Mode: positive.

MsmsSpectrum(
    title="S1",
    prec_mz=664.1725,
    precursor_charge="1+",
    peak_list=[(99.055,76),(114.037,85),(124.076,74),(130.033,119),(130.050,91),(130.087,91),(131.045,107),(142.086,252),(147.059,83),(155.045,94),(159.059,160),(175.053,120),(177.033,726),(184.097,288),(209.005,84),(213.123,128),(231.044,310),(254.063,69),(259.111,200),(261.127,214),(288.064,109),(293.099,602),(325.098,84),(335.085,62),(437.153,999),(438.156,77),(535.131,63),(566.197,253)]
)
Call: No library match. No confident formula. Precursor loses H3PO4 to 566.197. By mass alone: 155.045 C6H7N2O3+, 142.086 C7H12NO2+, 130.087 C6H12NO2+, 130.050 C5H8NO3+, 124.076 C7H10NO+, 99.055 C4H7N2O+. Observed at 32 s.

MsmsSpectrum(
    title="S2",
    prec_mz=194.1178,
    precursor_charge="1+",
    peak_list=[(58.066,185,"C3H8N+"),(107.049,28,"C7H7O+ (C4H9NO lost)"),(135.044,696,"C8H7O2+ (C3H9N lost)"),(136.048,23),(170.914,69),(188.925,206),(194.118,999,"precursor")]
)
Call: [M]+ of C11H16NO2; a weak lead is (4-carboxyphenyl)methyl-trimethylazanium, C[N+](C)(C)Cc1ccc(C(=O)O)cc1 or something close to it. Class: Benzene and substituted derivatives. Observed at 38 s.
Possible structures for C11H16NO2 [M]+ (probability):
  (4-carboxyphenyl)methyl-trimethylazanium, C[N+](C)(C)Cc1ccc(C(=O)O)cc1: 0.43
  (3-carboxyphenyl)methyl-trimethylazanium, C[N+](C)(C)Cc1cccc(C(=O)O)c1: 0.03
  other: 0.54

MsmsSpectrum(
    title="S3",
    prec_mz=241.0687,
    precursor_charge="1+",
    peak_list=[(83.010,34),(159.066,310,"C7H11O4+ (C2H3NaO2 lost)"),(181.047,999,"C7H10NaO4+ (C2H4O2 lost)"),(241.069,783,"precursor")]
)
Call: Tentatively triacetin, CC(=O)OCC(COC(C)=O)OC(C)=O (C9H14O6, [M+Na]+). Class: Glycerolipids. Observed at 65 s.
Possible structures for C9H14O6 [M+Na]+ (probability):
  triacetin, CC(=O)OCC(COC(C)=O)OC(C)=O: 0.69
  other: 0.31

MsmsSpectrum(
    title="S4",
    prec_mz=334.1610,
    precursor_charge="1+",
    peak_list=[(52.013,38),(58.065,35),(60.045,279,"C2H6NO+"),(60.081,40),(70.029,54,"C3H4NO+"),(85.029,181,"C4H5O2+"),(86.097,640,"C5H12N+"),(87.056,182,"C3H7N2O+"),(88.039,45,"C3H6NO2+"),(100.859,39),(115.050,499,"C4H7N2O2+"),(131.082,221,"C5H11N2O2+"),(132.102,509,"C6H14NO2+"),(137.060,76,"C8H9O2+"),(157.061,999,"C6H9N2O3+"),(175.072,535,"C6H11N2O4+"),(187.108,52,"C8H15N2O3+"),(201.124,104,"C9H17N2O3+"),(203.067,614,"C7H11N2O5+"),(220.113,49),(228.167,45),(247.129,69,"C10H19N2O5+ (C3H5NO2 lost)"),(261.127,263)]
)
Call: [M+H]+ of C13H23N3O7; a weak lead is Ser-Asp-Leu, CC(C)CC(NC(=O)C(CC(=O)O)NC(=O)C(N)CO)C(=O)O or something close to it. Class: Polypeptides. Observed at 36 s.
Possible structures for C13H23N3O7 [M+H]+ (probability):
  Ser-Asp-Leu, CC(C)CC(NC(=O)C(CC(=O)O)NC(=O)C(N)CO)C(=O)O: 0.23
  Ser-Asp-Ile, CCC(C)C(NC(=O)C(CC(=O)O)NC(=O)C(N)CO)C(=O)O: 0.08
  other: 0.69

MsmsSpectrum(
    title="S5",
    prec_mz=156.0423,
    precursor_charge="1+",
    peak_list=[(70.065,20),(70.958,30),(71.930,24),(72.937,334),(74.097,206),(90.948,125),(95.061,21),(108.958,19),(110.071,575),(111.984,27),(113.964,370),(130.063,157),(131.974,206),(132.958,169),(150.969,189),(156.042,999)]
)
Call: Likely inorganic or metal-containing ion. This scan alone may not settle the call. Observed at 37 s.

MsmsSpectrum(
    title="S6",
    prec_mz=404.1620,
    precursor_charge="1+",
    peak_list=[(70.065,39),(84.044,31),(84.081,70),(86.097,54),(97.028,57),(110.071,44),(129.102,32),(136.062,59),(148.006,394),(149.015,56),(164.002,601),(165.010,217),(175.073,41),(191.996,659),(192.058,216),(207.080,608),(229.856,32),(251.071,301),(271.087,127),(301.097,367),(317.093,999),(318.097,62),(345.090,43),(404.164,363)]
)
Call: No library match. No confident formula. By mass alone: 136.062 C5H6N5+, 97.028 C5H5O2+, 86.097 C5H12N+, 84.081 C5H10N+. Observed at 30 s.

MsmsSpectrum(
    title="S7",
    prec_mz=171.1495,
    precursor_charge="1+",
    peak_list=[(55.055,41,"C4H7+"),(72.045,625,"C3H6NO+ (C6H13N lost)"),(83.086,196,"C6H11+ (C3H8N2O lost)"),(89.071,890,"C3H9N2O+ (C6H10 lost)"),(92.050,64,"C6H6N+ (C3H13NO lost)"),(130.967,43),(148.977,125),(171.149,999,"precursor")]
)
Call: Ion C9H19N2O+, likely [M+H]+ of C9H18N2O; structure open. Observed at 67 s.
Possible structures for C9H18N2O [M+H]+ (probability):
  3-Cyclohexyl-1,1-dimethylurea, CN(C)C(=O)NC1CCCCC1: 0.28
  other: 0.72

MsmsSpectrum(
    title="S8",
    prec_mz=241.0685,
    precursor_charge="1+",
    peak_list=[(56.009,43),(84.045,62),(111.029,55,"C2H7O5+"),(112.037,82),(159.066,391,"C7H11O4+ (C2H3NaO2 lost)"),(181.048,999,"C7H10NaO4+ (C2H4O2 lost)"),(193.893,57),(241.068,689,"precursor")]
)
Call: [M+Na]+ of C9H14O6, probably triacetin, CC(=O)OCC(COC(C)=O)OC(C)=O. Observed at 34 s.
Possible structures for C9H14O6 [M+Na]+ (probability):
  triacetin, CC(=O)OCC(COC(C)=O)OC(C)=O: 0.84
  other: 0.16

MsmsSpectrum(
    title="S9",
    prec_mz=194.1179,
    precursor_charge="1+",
    peak_list=[(58.066,236,"C3H8N+"),(107.049,32,"C7H7O+ (C4H9NO lost)"),(135.044,669,"C8H7O2+ (C3H9N lost)"),(188.925,49),(194.118,999,"precursor")]
)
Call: Tentatively (4-carboxyphenyl)methyl-trimethylazanium, C[N+](C)(C)Cc1ccc(C(=O)O)cc1 (C11H16NO2, [M]+). Observed at 68 s.
Possible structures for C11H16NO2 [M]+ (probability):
  (4-carboxyphenyl)methyl-trimethylazanium, C[N+](C)(C)Cc1ccc(C(=O)O)cc1: 0.58
  (3-carboxyphenyl)methyl-trimethylazanium, C[N+](C)(C)Cc1cccc(C(=O)O)c1: 0.06
  other: 0.36

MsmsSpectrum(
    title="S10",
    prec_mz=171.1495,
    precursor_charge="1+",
    peak_list=[(55.055,73,"C4H7+"),(72.045,619,"C3H6NO+ (C6H13N lost)"),(83.086,155,"C6H11+ (C3H8N2O lost)"),(89.071,889,"C3H9N2O+ (C6H10 lost)"),(130.966,30),(148.977,123),(171.149,999,"precursor")]
)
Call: Ion C9H19N2O+, likely [M+H]+ of C9H18N2O; structure open. Observed at 97 s.
Possible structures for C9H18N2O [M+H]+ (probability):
  3-Cyclohexyl-1,1-dimethylurea, CN(C)C(=O)NC1CCCCC1: 0.28
  other: 0.72

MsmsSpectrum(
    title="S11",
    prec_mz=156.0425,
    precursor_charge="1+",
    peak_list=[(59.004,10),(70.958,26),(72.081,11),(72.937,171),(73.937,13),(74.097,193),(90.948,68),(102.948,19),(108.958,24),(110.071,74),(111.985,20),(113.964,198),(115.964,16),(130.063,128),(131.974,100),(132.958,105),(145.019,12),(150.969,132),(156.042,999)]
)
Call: Likely inorganic or metal-containing ion. This scan alone may not settle the call. Observed at 67 s.

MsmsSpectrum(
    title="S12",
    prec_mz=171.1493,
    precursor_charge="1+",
    peak_list=[(55.055,64,"C4H7+"),(72.045,709,"C3H6NO+ (C6H13N lost)"),(83.086,155,"C6H11+ (C3H8N2O lost)"),(86.096,75,"C5H12N+ (C4H7NO lost)"),(89.071,999,"C3H9N2O+ (C6H10 lost)"),(130.967,88),(148.977,205),(171.149,980,"precursor")]
)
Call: Ion C9H19N2O+, likely [M+H]+ of C9H18N2O; structure open. Observed at 36 s.
Possible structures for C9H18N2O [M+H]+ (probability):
  3-Cyclohexyl-1,1-dimethylurea, CN(C)C(=O)NC1CCCCC1: 0.28
  other: 0.72

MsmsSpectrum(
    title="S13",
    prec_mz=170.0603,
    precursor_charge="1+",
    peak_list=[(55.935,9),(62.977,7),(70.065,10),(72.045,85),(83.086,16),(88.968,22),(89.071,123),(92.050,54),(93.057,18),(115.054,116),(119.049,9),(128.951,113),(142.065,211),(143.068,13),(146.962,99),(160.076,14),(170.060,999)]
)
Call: Tentatively Indoleacrylic acid, O=C(O)C=Cc1c[nH]c2ccccc12 (C11H9NO2, [M+H-H2O]+). Observed at 48 s.

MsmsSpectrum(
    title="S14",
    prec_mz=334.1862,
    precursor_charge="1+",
    peak_list=[(60.081,227,"C3H10N+"),(70.065,106,"C4H8N+"),(85.029,840,"C4H5O2+"),(86.096,157,"C5H12N+"),(109.065,68,"C7H9O+"),(132.103,69,"C6H14NO2+"),(136.909,45),(137.060,694,"C8H9O2+"),(145.979,51),(155.070,97,"C8H11O3+"),(157.061,106),(173.081,202,"C8H13O4+"),(175.072,98),(184.097,93,"C9H14NO3+"),(202.070,192),(203.067,58),(261.128,779),(312.021,56),(334.186,999,"precursor")]
)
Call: Likely the lipid CAR 8:1;O3 (C15H27NO7, [M+H]+). This scan alone may not settle the call. Observed at 33 s.

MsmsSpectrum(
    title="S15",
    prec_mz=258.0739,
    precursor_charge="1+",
    peak_list=[(86.097,86,"C5H12N+"),(104.107,999,"C5H14NO+"),(125.000,108,"C4H6KO2+"),(140.068,237),(184.074,84,"C7H15KNO2+ (C2H2O3 lost)")]
)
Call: [M+K]+ of C9H17NO5, probably pantothenic acid, CC(C)(CO)C(O)C(=O)NCCC(=O)O. Another ion of the same compound would help confirm this. Observed at 32 s.

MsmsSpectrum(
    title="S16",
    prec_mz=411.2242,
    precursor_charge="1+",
    peak_list=[(70.066,999,"C4H8N+"),(72.081,232,"C4H10N+"),(78.008,54,"C3N3+"),(85.014,58),(129.102,73,"C6H13N2O+"),(129.966,53),(169.134,354,"C9H17N2O+"),(187.109,64,"C8H15N2O3+"),(197.128,70,"C10H17N2O2+"),(208.103,64),(292.784,60),(375.830,54)]
)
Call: Tentative composition C19H31N4O6+. Observed at 35 s.

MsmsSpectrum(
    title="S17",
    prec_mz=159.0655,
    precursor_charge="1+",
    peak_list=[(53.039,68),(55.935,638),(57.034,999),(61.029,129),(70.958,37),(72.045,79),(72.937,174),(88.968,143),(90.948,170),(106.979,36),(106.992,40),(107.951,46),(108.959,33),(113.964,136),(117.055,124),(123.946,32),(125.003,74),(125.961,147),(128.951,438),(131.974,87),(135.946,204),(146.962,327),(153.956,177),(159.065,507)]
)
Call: Tentative composition C7H11O4+. Observed at 78 s.

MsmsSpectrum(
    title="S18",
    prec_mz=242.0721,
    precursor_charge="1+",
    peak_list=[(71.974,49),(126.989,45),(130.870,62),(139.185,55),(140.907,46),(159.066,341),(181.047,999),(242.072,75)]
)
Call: [M+Na]+ of C9H14O6; a weak lead is triacetin, CC(=O)OCC(COC(C)=O)OC(C)=O or something close to it. What was isolated is the M+1 isotope of that ion. Observed at 91 s.

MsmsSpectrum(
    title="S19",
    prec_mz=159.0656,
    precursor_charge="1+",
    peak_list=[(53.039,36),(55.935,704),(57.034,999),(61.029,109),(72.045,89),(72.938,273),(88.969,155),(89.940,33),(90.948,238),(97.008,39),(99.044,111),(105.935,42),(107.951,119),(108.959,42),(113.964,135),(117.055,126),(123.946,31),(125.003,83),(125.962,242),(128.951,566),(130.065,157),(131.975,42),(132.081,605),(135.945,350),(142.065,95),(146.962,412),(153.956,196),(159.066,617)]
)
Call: Tentative composition C7H11O4+. Some main peaks are unassigned, so the spectrum may be mixed. Observed at 46 s.

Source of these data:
Source: Mus musculus
Instrument: Q Exactive
Run details: material: liver; method: reverse phase C18, positive ESI, Q Exactive; extract: methanol-water (1:1)
Data set: ABX 3D Mouse Plates 1-16
Keywords: 3DMouse
